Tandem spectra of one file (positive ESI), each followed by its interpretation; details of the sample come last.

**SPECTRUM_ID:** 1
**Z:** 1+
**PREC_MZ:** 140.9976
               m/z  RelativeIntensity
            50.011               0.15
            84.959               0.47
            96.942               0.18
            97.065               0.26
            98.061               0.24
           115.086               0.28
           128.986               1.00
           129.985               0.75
Likely inorganic or metal-containing ion. (p = 0.80). Retention 0.0 min.

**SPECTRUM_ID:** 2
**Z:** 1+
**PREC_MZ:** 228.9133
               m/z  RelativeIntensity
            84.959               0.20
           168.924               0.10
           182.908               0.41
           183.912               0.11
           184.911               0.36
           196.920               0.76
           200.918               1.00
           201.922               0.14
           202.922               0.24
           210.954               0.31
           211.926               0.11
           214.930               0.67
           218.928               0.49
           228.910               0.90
Likely inorganic or metal-containing ion. (p = 0.65). Retention 0.1 min.

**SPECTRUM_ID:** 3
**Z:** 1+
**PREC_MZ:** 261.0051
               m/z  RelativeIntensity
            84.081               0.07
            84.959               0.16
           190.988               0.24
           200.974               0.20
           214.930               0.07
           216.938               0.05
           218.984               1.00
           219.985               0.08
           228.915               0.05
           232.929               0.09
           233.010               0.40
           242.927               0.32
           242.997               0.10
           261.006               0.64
Likely inorganic or metal-containing ion. (p = 0.80). Retention 0.5 min.

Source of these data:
Source: Mus musculus
Mass spectrometer: Q Exactive HF
Material: pancreatic islets
Title: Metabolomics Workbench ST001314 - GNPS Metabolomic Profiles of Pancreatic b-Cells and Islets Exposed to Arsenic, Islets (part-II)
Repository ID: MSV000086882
